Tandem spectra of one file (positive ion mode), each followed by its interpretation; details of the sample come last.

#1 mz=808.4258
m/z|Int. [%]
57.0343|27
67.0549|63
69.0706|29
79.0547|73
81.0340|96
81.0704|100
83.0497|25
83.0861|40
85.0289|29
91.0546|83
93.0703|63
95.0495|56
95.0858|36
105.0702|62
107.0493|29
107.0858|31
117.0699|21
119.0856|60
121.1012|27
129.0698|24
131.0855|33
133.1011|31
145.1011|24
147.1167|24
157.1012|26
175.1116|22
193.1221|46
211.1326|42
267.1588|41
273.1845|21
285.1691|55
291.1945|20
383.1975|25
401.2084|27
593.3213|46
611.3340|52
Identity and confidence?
Small ions: 157.1012 C12H13+, 147.1167 C11H15+, 145.1011 C11H13+, 133.1011 C10H13+, 131.0855 C10H11+, 129.0698 C10H9+, 121.1012 C9H13+, 119.0856 C9H11+, 117.0699 C9H9+, 107.0858 C8H11+, 107.0493 C7H7O+, 105.0702 C8H9+, 95.0858 C7H11+, 95.0495 C6H7O+, 93.0703 C7H9+, 91.0546 C7H7+, 85.0289 C4H5O2+, 83.0861 C6H11+, 83.0497 C5H7O+, 81.0704 C6H9+, 81.0340 C5H5O+, 79.0547 C6H7+, 69.0706 C5H9+, 67.0549 C5H7+. Commonly read as 91.0546 (benzyl or tropylium), though other structures fit. CE 27.5.

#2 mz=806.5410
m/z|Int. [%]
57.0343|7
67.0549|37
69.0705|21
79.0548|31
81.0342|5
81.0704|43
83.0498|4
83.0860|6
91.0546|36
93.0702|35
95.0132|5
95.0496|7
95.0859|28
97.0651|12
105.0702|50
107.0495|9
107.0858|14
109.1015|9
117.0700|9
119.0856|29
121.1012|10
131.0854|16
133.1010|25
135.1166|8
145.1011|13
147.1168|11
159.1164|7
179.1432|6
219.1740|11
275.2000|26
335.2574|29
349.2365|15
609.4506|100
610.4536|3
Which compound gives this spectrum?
Small ions: 159.1164 C12H15+, 147.1168 C11H15+, 145.1011 C11H13+, 135.1166 C10H15+, 133.1010 C10H13+, 131.0854 C10H11+, 121.1012 C9H13+, 119.0856 C9H11+, 117.0700 C9H9+, 109.1015 C8H13+, 107.0858 C8H11+, 107.0495 C7H7O+, 105.0702 C8H9+, 97.0651 C6H9O+, 95.0859 C7H11+, 95.0496 C6H7O+, 95.0132 C5H3O2+, 93.0702 C7H9+, 91.0546 C7H7+, 83.0860 C6H11+, 81.0704 C6H9+, 79.0548 C6H7+, 69.0705 C5H9+, 67.0549 C5H7+. Commonly read as 91.0546 (benzyl or tropylium), though other structures fit. CE 27.5.

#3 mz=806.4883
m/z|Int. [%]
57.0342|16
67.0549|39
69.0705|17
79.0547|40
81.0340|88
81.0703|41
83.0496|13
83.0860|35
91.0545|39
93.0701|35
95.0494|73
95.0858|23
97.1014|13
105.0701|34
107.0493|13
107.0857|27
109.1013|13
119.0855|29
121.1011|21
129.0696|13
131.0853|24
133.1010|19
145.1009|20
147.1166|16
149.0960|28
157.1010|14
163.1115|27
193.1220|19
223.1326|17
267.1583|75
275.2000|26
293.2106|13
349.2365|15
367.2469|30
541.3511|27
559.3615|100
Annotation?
Small ions: 157.1010 C12H13+, 147.1166 C11H15+, 145.1009 C11H13+, 133.1010 C10H13+, 131.0853 C10H11+, 129.0696 C10H9+, 121.1011 C9H13+, 119.0855 C9H11+, 109.1013 C8H13+, 107.0857 C8H11+, 107.0493 C7H7O+, 105.0701 C8H9+, 97.1014 C7H13+, 95.0858 C7H11+, 95.0494 C6H7O+, 93.0701 C7H9+, 91.0545 C7H7+, 83.0860 C6H11+, 83.0496 C5H7O+, 81.0703 C6H9+, 81.0340 C5H5O+, 79.0547 C6H7+, 69.0705 C5H9+, 67.0549 C5H7+, 57.0342 C3H5O+. Commonly read as 91.0545 (benzyl or tropylium), though other structures fit. CE 27.5.

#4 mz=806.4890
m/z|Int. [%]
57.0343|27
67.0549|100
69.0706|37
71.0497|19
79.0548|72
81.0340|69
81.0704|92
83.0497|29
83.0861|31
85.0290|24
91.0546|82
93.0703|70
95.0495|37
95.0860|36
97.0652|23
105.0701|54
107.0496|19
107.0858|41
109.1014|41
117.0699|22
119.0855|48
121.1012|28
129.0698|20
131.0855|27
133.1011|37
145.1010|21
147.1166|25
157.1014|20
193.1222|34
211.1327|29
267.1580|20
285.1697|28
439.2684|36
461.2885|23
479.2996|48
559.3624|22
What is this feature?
Small ions: 157.1014 C12H13+, 147.1166 C11H15+, 145.1010 C11H13+, 133.1011 C10H13+, 131.0855 C10H11+, 129.0698 C10H9+, 121.1012 C9H13+, 119.0855 C9H11+, 117.0699 C9H9+, 109.1014 C8H13+, 107.0858 C8H11+, 107.0496 C7H7O+, 105.0701 C8H9+, 97.0652 C6H9O+, 95.0860 C7H11+, 95.0495 C6H7O+, 93.0703 C7H9+, 91.0546 C7H7+, 85.0290 C4H5O2+, 83.0861 C6H11+, 83.0497 C5H7O+, 81.0704 C6H9+, 81.0340 C5H5O+, 79.0548 C6H7+, 71.0497 C4H7O+, 69.0706 C5H9+, 67.0549 C5H7+. Commonly read as 91.0546 (benzyl or tropylium), though other structures fit. CE 27.5.

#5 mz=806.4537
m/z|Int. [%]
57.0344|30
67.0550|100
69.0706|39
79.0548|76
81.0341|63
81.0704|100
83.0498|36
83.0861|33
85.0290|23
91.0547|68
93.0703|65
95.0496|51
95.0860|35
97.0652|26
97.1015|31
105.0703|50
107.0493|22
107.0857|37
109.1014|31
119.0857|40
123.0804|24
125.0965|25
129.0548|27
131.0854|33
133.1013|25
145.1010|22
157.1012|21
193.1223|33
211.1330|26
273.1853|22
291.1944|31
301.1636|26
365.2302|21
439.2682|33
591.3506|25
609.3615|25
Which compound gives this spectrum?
Ion formula probably C39H68NO16+. CE 27.5.
Peak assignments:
  57.0344 C3H5O+
  67.0550 C5H7+
  69.0706 C5H9+
  79.0548 C6H7+
  81.0341 C5H5O+
  81.0704 C6H9+
  83.0498 C5H7O+
  83.0861 C6H11+
  85.0290 C4H5O2+
  91.0547 C7H7+
  93.0703 C7H9+
  95.0496 C6H7O+
  95.0860 C7H11+
  97.0652 C6H9O+
  97.1015 C7H13+
  105.0703 C8H9+
  107.0493 C7H7O+
  107.0857 C8H11+
  109.1014 C8H13+
  119.0857 C9H11+
  123.0804 C8H11O+
  125.0965 C8H13O+
  129.0548 C6H9O3+
  131.0854 C10H11+
  133.1013 C10H13+
  145.1010 C11H13+
  157.1012 C12H13+
  193.1223 C12H17O2+
  211.1330 C12H19O3+
  273.1853 C18H25O2+
  291.1944 C18H27O3+
  301.1636 C15H25O6+
  439.2682 C24H39O7+
  609.3615 C33H53O10+

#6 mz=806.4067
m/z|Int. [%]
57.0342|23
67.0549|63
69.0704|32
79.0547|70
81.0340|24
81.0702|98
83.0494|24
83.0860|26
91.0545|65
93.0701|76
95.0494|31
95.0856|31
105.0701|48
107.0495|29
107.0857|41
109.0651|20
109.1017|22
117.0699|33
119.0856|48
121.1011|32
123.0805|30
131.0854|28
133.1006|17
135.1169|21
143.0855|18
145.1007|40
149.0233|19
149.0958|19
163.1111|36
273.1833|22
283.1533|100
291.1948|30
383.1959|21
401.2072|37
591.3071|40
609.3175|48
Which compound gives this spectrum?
Small ions: 145.1007 C11H13+, 143.0855 C11H11+, 135.1169 C10H15+, 133.1006 C10H13+, 131.0854 C10H11+, 123.0805 C8H11O+, 121.1011 C9H13+, 119.0856 C9H11+, 117.0699 C9H9+, 109.1017 C8H13+, 109.0651 C7H9O+, 107.0857 C8H11+, 107.0495 C7H7O+, 105.0701 C8H9+, 95.0856 C7H11+, 95.0494 C6H7O+, 93.0701 C7H9+, 91.0545 C7H7+, 83.0860 C6H11+, 83.0494 C5H7O+, 81.0702 C6H9+, 81.0340 C5H5O+, 79.0547 C6H7+, 69.0704 C5H9+, 67.0549 C5H7+, 57.0342 C3H5O+. Commonly read as 91.0545 (benzyl or tropylium), though other structures fit. CE 27.5.

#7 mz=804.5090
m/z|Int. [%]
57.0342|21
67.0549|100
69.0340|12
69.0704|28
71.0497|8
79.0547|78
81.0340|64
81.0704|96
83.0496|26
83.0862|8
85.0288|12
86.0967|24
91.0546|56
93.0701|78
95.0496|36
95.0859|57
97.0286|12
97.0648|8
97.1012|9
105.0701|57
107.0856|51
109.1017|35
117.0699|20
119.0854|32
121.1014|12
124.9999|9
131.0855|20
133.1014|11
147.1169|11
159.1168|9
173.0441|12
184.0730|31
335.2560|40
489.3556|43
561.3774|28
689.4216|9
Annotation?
Small ions: 159.1168 C12H15+, 147.1169 C11H15+, 133.1014 C10H13+, 131.0855 C10H11+, 121.1014 C9H13+, 119.0854 C9H11+, 117.0699 C9H9+, 109.1017 C8H13+, 107.0856 C8H11+, 105.0701 C8H9+, 97.1012 C7H13+, 97.0648 C6H9O+, 97.0286 C5H5O2+, 95.0859 C7H11+, 95.0496 C6H7O+, 93.0701 C7H9+, 91.0546 C7H7+, 86.0967 C5H12N+, 85.0288 C4H5O2+, 83.0862 C6H11+, 83.0496 C5H7O+, 81.0704 C6H9+, 81.0340 C5H5O+, 79.0547 C6H7+, 71.0497 C4H7O+, 69.0704 C5H9+, 69.0340 C4H5O+, 67.0549 C5H7+, 57.0342 C3H5O+. Commonly read as 91.0546 (benzyl or tropylium), though other structures fit. CE 27.5.

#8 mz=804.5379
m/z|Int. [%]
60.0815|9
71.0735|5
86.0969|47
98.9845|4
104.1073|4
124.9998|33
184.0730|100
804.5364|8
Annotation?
Small ions: 86.0969 C5H12N+, 60.0815 C3H10N+. CE 27.5.

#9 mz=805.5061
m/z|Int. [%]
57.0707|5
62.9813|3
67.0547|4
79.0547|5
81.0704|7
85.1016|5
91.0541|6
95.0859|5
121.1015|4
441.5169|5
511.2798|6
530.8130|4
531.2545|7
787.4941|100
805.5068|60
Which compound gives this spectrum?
Mass differences fit H2O to 787.4941. Small ions: 95.0859 C7H11+, 91.0541 C7H7+, 85.1016 C6H13+, 81.0704 C6H9+. CE 27.5.

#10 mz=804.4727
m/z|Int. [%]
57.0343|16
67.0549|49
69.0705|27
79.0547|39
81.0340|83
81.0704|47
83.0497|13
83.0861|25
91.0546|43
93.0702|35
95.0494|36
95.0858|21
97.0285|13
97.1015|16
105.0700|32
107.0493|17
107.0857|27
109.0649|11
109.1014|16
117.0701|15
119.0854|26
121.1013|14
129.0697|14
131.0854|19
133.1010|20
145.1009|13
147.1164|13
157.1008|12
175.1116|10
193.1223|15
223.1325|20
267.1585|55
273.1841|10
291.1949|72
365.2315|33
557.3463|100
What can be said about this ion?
Small ions: 157.1008 C12H13+, 147.1164 C11H15+, 145.1009 C11H13+, 133.1010 C10H13+, 131.0854 C10H11+, 129.0697 C10H9+, 121.1013 C9H13+, 119.0854 C9H11+, 117.0701 C9H9+, 109.1014 C8H13+, 109.0649 C7H9O+, 107.0857 C8H11+, 107.0493 C7H7O+, 105.0700 C8H9+, 97.1015 C7H13+, 97.0285 C5H5O2+, 95.0858 C7H11+, 95.0494 C6H7O+, 93.0702 C7H9+, 91.0546 C7H7+, 83.0861 C6H11+, 83.0497 C5H7O+, 81.0704 C6H9+, 81.0340 C5H5O+, 79.0547 C6H7+, 69.0705 C5H9+, 67.0549 C5H7+, 57.0343 C3H5O+. Commonly read as 91.0546 (benzyl or tropylium), though other structures fit. CE 27.5.

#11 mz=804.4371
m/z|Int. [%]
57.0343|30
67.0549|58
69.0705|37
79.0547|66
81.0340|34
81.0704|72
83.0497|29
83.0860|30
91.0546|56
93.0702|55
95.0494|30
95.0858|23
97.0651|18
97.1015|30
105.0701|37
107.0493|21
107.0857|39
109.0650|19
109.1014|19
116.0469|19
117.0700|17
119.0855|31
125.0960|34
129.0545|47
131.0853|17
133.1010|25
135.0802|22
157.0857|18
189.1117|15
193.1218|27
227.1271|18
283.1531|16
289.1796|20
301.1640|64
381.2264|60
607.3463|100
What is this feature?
Ion formula probably C39H66NO16+. CE 27.5.
Peak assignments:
  57.0343 C3H5O+
  67.0549 C5H7+
  69.0705 C5H9+
  79.0547 C6H7+
  81.0340 C5H5O+
  81.0704 C6H9+
  83.0497 C5H7O+
  83.0860 C6H11+
  91.0546 C7H7+
  93.0702 C7H9+
  95.0494 C6H7O+
  95.0858 C7H11+
  97.0651 C6H9O+
  97.1015 C7H13+
  105.0701 C8H9+
  107.0493 C7H7O+
  107.0857 C8H11+
  109.0650 C7H9O+
  109.1014 C8H13+
  117.0700 C9H9+
  119.0855 C9H11+
  125.0960 C8H13O+
  129.0545 C6H9O3+
  131.0853 C10H11+
  133.1010 C10H13+
  135.0802 C9H11O+
  157.0857 C8H13O3+
  189.1117 C9H17O4+
  193.1218 C12H17O2+
  227.1271 C12H19O4+
  283.1531 C15H23O5+
  289.1796 C18H25O3+
  301.1640 C15H25O6+
  381.2264 C21H33O6+
  607.3463 C33H51O10+

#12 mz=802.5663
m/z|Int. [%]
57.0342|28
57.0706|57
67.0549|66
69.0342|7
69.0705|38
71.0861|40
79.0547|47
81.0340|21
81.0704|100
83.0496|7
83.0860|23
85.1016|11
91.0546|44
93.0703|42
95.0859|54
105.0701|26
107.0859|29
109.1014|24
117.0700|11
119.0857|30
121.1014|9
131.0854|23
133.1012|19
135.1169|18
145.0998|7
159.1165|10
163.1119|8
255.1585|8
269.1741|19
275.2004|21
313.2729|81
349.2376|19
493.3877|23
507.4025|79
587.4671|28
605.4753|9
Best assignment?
Small ions: 163.1119 C11H15O+, 159.1165 C12H15+, 135.1169 C10H15+, 133.1012 C10H13+, 131.0854 C10H11+, 121.1014 C9H13+, 119.0857 C9H11+, 117.0700 C9H9+, 109.1014 C8H13+, 107.0859 C8H11+, 105.0701 C8H9+, 95.0859 C7H11+, 93.0703 C7H9+, 91.0546 C7H7+, 85.1016 C6H13+, 83.0860 C6H11+, 83.0496 C5H7O+, 81.0704 C6H9+, 81.0340 C5H5O+, 79.0547 C6H7+, 71.0861 C5H11+, 69.0705 C5H9+, 69.0342 C4H5O+, 67.0549 C5H7+, 57.0706 C4H9+, 57.0342 C3H5O+. Commonly read as 91.0546 (benzyl or tropylium), though other structures fit. CE 27.5.

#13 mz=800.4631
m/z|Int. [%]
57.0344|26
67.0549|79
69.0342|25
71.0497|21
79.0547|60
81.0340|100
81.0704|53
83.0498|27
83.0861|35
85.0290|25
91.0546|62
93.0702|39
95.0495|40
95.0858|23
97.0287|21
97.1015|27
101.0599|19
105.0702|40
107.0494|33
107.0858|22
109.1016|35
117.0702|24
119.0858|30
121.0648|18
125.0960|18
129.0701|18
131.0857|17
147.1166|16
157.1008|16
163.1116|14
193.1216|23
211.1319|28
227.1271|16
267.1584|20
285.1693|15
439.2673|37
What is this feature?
Small ions: 157.1008 C12H13+, 147.1166 C11H15+, 131.0857 C10H11+, 129.0701 C10H9+, 121.0648 C8H9O+, 119.0858 C9H11+, 117.0702 C9H9+, 109.1016 C8H13+, 107.0858 C8H11+, 107.0494 C7H7O+, 105.0702 C8H9+, 101.0599 C5H9O2+, 97.1015 C7H13+, 97.0287 C5H5O2+, 95.0858 C7H11+, 95.0495 C6H7O+, 93.0702 C7H9+, 91.0546 C7H7+, 85.0290 C4H5O2+, 83.0861 C6H11+, 83.0498 C5H7O+, 81.0704 C6H9+, 81.0340 C5H5O+, 79.0547 C6H7+, 71.0497 C4H7O+, 69.0342 C4H5O+, 67.0549 C5H7+. Commonly read as 91.0546 (benzyl or tropylium), though other structures fit. CE 27.5.

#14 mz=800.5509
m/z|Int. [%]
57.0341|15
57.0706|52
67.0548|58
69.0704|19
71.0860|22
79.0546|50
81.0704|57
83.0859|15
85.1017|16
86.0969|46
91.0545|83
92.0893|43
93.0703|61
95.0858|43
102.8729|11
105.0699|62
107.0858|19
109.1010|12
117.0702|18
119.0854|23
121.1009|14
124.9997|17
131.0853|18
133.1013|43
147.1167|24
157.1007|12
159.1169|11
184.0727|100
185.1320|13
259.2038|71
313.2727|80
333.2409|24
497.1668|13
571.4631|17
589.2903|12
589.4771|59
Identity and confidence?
Small ions: 159.1169 C12H15+, 157.1007 C12H13+, 147.1167 C11H15+, 133.1013 C10H13+, 131.0853 C10H11+, 121.1009 C9H13+, 119.0854 C9H11+, 117.0702 C9H9+, 109.1010 C8H13+, 107.0858 C8H11+, 105.0699 C8H9+, 95.0858 C7H11+, 93.0703 C7H9+, 91.0545 C7H7+, 86.0969 C5H12N+, 85.1017 C6H13+, 83.0859 C6H11+, 81.0704 C6H9+, 79.0546 C6H7+, 71.0860 C5H11+, 69.0704 C5H9+, 67.0548 C5H7+, 57.0706 C4H9+, 57.0341 C3H5O+. Commonly read as 91.0545 (benzyl or tropylium), though other structures fit. CE 27.5.

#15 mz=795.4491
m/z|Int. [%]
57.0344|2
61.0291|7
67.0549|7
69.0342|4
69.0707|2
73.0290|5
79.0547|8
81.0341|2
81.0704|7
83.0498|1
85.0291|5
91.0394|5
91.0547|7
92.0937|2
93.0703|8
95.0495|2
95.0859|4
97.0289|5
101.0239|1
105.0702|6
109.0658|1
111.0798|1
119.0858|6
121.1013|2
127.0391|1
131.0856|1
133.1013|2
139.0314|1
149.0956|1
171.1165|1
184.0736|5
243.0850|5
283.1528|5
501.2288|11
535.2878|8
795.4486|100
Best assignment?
Small ions: 171.1165 C13H15+, 133.1013 C10H13+, 131.0856 C10H11+, 127.0391 C6H7O3+, 121.1013 C9H13+, 119.0858 C9H11+, 105.0702 C8H9+, 101.0239 C4H5O3+, 97.0289 C5H5O2+, 95.0859 C7H11+, 95.0495 C6H7O+, 93.0703 C7H9+, 91.0547 C7H7+, 91.0394 C3H7O3+, 85.0291 C4H5O2+, 83.0498 C5H7O+, 81.0704 C6H9+, 81.0341 C5H5O+, 79.0547 C6H7+, 73.0290 C3H5O2+, 69.0707 C5H9+, 69.0342 C4H5O+, 67.0549 C5H7+, 61.0291 C2H5O2+. Commonly read as 91.0547 (benzyl or tropylium), though other structures fit. CE 27.5.

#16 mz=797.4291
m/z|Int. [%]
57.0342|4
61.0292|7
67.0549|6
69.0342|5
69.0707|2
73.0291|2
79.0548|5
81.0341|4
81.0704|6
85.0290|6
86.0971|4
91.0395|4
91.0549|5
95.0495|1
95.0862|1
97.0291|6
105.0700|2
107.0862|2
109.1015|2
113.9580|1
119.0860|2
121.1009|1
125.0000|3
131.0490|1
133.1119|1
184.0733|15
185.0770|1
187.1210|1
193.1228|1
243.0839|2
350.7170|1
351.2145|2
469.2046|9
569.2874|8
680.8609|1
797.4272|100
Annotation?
Small ions: 121.1009 C9H13+, 119.0860 C9H11+, 109.1015 C8H13+, 107.0862 C8H11+, 105.0700 C8H9+, 97.0291 C5H5O2+, 95.0862 C7H11+, 95.0495 C6H7O+, 91.0549 C7H7+, 91.0395 C3H7O3+, 86.0971 C5H12N+, 85.0290 C4H5O2+, 81.0704 C6H9+, 81.0341 C5H5O+, 79.0548 C6H7+, 73.0291 C3H5O2+, 69.0342 C4H5O+, 67.0549 C5H7+, 61.0292 C2H5O2+, 57.0342 C3H5O+. Commonly read as 91.0549 (benzyl or tropylium), though other structures fit. CE 27.5.

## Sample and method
Study organism: Cercis glabra
Acquired on: Q Exactive
Study: Reference metabolome of Cercis glabra, several tissues, redundant spectra removed
